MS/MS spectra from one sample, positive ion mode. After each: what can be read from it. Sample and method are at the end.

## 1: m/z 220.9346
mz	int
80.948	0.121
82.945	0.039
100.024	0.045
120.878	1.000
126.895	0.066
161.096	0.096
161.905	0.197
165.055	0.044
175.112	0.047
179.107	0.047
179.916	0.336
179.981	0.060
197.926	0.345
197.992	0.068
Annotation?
Likely inorganic or metal-containing ion. A better scan would help confirm this. Observed at 39 s.

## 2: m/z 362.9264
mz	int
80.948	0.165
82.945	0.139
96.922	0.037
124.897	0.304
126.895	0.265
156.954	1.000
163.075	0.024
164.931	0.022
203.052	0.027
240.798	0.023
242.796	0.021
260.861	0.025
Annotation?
Likely inorganic or metal-containing ion. Observed at 40 s.

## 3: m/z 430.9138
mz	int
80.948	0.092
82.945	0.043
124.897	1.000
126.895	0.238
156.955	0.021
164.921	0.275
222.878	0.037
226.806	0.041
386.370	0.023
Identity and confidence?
Likely inorganic or metal-containing ion. Observed at 40 s.

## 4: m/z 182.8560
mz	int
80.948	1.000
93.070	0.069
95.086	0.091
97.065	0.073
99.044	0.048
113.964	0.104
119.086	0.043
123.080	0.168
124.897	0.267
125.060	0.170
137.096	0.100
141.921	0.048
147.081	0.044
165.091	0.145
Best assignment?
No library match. No confident formula. Observed at 40 s.

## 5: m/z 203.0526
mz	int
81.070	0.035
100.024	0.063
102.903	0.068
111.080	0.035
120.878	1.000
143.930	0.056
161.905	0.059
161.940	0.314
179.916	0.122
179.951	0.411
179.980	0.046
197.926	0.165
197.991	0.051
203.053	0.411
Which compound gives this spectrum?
Tentative composition C6H12NaO6+. A better scan would help confirm this. Much of the strong signal is not assigned to this ion. Observed at 40 s.

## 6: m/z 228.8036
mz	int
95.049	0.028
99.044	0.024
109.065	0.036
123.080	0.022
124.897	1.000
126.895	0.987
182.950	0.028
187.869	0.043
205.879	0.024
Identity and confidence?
Likely inorganic or metal-containing ion. Observed at 41 s.

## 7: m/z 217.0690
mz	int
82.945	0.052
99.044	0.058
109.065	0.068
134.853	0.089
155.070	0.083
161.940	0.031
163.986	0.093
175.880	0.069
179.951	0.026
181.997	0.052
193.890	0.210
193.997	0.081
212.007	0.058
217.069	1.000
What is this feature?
Tentative composition C7H14NaO6+. The call may need more than this one scan. Observed at 42 s.

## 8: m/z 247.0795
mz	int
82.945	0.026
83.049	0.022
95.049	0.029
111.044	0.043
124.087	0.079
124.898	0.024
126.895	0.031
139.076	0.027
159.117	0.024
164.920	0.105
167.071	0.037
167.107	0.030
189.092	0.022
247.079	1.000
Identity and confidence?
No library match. No confident formula. Fragments with one fitting formula: 159.117 C12H15+, 124.087 C6H10N3+, 111.044 C6H7O2+, 95.049 C6H7O+, 83.049 C5H7O+. Observed at 42 s.

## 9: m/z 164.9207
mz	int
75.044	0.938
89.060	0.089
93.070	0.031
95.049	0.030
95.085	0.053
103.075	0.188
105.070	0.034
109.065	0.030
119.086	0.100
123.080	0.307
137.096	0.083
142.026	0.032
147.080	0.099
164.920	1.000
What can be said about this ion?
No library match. No confident formula. Observed at 45 s.

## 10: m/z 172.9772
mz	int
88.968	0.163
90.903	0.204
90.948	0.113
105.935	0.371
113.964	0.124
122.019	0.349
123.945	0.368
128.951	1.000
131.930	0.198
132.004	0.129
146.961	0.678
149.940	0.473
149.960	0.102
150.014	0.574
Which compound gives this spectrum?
Likely inorganic or metal-containing ion. Observed at 48 s.

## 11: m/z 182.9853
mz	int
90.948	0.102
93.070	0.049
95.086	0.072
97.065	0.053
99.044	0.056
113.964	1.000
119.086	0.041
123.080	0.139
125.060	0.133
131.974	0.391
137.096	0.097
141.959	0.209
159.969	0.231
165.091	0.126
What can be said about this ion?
Likely iron adduct ion: FeC5H7N2O2+. Observed at 49 s.

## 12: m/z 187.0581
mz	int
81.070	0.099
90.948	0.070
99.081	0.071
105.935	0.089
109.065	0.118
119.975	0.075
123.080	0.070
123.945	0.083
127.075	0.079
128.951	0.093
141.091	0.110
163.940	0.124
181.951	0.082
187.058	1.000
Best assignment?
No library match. No confident formula. Fragments with one fitting formula: 127.075 C7H11O2+, 109.065 C7H9O+. Observed at 52 s.

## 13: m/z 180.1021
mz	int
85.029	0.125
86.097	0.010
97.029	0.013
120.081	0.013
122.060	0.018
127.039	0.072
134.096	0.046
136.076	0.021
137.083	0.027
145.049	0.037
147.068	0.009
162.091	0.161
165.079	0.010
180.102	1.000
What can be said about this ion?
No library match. No confident formula. Precursor loses H2O to 162.091, CH2O2 to 134.096. Fragments with one fitting formula: 136.076 C8H10NO+, 134.096 C9H12N+, 122.060 C7H8NO+, 120.081 C8H10N+, 97.029 C5H5O2+, 86.097 C5H12N+, 85.029 C4H5O2+. Observed at 54 s.

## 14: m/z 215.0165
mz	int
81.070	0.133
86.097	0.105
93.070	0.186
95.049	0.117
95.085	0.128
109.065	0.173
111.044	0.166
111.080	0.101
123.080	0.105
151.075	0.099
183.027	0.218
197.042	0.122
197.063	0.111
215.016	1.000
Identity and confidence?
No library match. No confident formula. Observed at 54 s.

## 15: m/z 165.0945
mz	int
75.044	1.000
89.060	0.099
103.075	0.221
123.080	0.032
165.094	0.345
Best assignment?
Tentative composition C7H17O2S+. Observed at 55 s.
Chance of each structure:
  [ethoxy(ethylsulfanyl)methoxy]ethane, CCOC(OCC)SCC as [M+H]+, p=0.29
  (2-ethoxy-2-methoxyethyl)-dimethylsulfanium, CCOC(C[S+](C)C)OC as [M]+, p=0.09
  other, p=0.62
Peaks:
  75.044 C3H7O2+
  103.075 C5H11O2+
  165.094 C7H17O2S+ precursor

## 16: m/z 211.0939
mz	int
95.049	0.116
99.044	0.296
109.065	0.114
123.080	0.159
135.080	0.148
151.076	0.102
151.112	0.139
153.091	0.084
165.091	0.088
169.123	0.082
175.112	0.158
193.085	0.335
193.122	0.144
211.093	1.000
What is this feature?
Tentative composition C9H16NaO4+. Another ion of the same compound would help confirm this. Observed at 55 s.
Peaks:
  95.049 C6H7O+
  99.044 C5H7O2+
  109.065 C7H9O+
  151.076 C9H11O2+
  153.091 C9H13O2+
  211.093 C9H16NaO4+ precursor

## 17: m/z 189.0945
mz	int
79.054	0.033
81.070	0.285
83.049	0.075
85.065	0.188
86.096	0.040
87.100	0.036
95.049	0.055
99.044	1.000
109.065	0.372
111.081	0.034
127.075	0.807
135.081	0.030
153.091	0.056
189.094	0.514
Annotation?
Tentative composition C9H17O2S+. Observed at 56 s.
Peaks:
  81.070 C6H9+
  83.049 C5H7O+
  85.065 C5H9O+
  95.049 C6H7O+
  99.044 C5H7O2+
  109.065 C7H9O+
  127.075 C7H11O2+
  153.091 C9H13O2+
  189.094 C9H17O2S+ precursor

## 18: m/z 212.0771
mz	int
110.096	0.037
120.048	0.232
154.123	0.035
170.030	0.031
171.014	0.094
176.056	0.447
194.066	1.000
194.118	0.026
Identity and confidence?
Tentative composition C6H14NO7+. Another ion of the same compound would help confirm this. Observed at 56 s.
Peaks:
  176.056 C6H10NO5+
  194.066 C6H12NO6+

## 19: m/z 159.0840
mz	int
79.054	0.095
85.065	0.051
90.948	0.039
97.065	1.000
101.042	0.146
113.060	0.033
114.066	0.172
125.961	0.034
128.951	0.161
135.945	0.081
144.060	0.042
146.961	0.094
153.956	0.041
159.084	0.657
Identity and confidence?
Tentative composition C8H15OS+. The call may need more than this one scan. Observed at 57 s.
Chance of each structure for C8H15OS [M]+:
  dimethyl-[(E)-2-methyl-4-oxopent-2-enyl]sulfanium, CC(=O)C=C(C)C[S+](C)C, p=0.17
  CC(=O)C=CCC[S+](C)C (in silico), p=0.03
  other, p=0.80
Peaks:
  79.054 C6H7+
  85.065 C5H9O+
  97.065 C6H9O+
  101.042 C5H9S+
  159.084 C8H15OS+ precursor

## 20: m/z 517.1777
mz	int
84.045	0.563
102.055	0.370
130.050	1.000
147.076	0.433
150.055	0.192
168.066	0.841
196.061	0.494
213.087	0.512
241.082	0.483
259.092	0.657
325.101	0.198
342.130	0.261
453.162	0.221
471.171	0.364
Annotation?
Tentative composition C20H29N4O12+. Likely class: Carboxylic acids and derivatives. Observed at 58 s.
Peaks:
  84.045 C4H6NO+
  102.055 C4H8NO2+
  130.050 C5H8NO3+
  147.076 C5H11N2O3+
  150.055 C8H8NO2+
  168.066 C8H10NO3+
  196.061 C9H10NO4+
  213.087 C9H13N2O4+
  241.082 C10H13N2O5+
  259.092 C10H15N2O6+
  342.130 C14H20N3O7+
  453.162 C19H25N4O9+
  471.171 C19H27N4O10+

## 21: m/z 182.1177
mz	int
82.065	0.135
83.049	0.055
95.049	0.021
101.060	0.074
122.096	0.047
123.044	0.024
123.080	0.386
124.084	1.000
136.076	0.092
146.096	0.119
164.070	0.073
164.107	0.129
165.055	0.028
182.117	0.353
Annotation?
Ion C10H16NO2+, likely [M+H]+ of C10H15NO2; structure open. Observed at 59 s.

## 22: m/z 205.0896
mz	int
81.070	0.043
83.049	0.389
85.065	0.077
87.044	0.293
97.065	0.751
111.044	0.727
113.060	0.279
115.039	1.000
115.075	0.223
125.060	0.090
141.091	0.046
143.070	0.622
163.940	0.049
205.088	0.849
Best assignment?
Tentative composition C9H17O3S+. Observed at 60 s.
Chance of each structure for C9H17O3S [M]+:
  COC(=O)CCC(=O)CC[S+](C)C (in silico), p=0.14
  other, p=0.86
Peaks:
  81.070 C6H9+
  83.049 C5H7O+
  85.065 C5H9O+
  87.044 C4H7O2+
  97.065 C6H9O+
  111.044 C6H7O2+
  113.060 C6H9O2+
  115.039 C5H7O3+
  115.075 C6H11O2+
  125.060 C7H9O2+
  141.091 C8H13O2+
  143.070 C7H11O3+
  205.088 C9H17O3S+ precursor

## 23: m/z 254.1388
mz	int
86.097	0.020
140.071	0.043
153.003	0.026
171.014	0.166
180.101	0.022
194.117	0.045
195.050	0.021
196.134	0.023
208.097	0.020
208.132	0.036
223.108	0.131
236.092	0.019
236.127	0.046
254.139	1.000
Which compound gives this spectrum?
Tentative composition C13H20NO4+. Observed at 61 s.

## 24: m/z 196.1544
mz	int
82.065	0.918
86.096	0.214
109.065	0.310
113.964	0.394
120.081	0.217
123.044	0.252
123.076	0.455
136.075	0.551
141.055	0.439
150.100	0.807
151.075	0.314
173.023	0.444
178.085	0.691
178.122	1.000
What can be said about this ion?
Tentative composition C8H22NO4+. The call may need more than this one scan. Observed at 64 s.

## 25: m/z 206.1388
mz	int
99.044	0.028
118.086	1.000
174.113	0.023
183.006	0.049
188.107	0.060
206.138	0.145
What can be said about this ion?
Ion C9H20NO4+, likely [M+H]+ of C9H19NO4; structure open. Observed at 65 s.
Peaks:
  118.086 C5H12NO2+
  206.138 C9H20NO4+ precursor

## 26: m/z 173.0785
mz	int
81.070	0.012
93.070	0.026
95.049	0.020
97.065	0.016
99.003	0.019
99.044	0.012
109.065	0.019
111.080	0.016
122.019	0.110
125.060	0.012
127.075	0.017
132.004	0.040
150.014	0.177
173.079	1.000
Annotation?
Tentative composition C6H14NaO4+. Observed at 68 s.

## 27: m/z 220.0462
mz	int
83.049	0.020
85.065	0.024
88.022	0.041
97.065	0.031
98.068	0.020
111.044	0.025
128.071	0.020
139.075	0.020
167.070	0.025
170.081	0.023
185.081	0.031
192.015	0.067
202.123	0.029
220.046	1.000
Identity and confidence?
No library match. No confident formula. Precursor loses C2H4 to 192.015. Fragments with one fitting formula: 128.071 C6H10NO2+, 111.044 C6H7O2+, 85.065 C5H9O+. Observed at 71 s.

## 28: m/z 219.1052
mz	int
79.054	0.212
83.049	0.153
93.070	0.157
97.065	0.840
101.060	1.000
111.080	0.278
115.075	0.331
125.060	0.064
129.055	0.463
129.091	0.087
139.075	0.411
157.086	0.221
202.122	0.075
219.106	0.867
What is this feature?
Tentative composition C10H19O3S+. The call may need more than this one scan. Observed at 72 s.
Peaks:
  79.054 C6H7+
  83.049 C5H7O+
  93.070 C7H9+
  97.065 C6H9O+
  101.060 C5H9O2+
  111.080 C7H11O+
  115.075 C6H11O2+
  125.060 C7H9O2+
  129.055 C6H9O3+
  129.091 C7H13O2+
  139.075 C8H11O2+
  157.086 C8H13O3+
  219.106 C10H19O3S+ precursor

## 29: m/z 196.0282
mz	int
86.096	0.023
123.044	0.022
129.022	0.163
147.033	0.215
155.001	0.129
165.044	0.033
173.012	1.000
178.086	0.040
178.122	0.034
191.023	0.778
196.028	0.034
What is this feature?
Likely calcium adduct ion: CaC7H10NO3+. Observed at 78 s.

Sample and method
Source given for the study: environmental samples
Acquired on: Q Exactive
Preparation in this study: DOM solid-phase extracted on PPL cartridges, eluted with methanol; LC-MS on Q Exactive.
Sample metadata: extract: PPL solid-phase extraction, methanol; material: seawater dissolved organic matter (PPL extract); setting: water depth 900 m
Data set: DOM - Patagonia Fjord
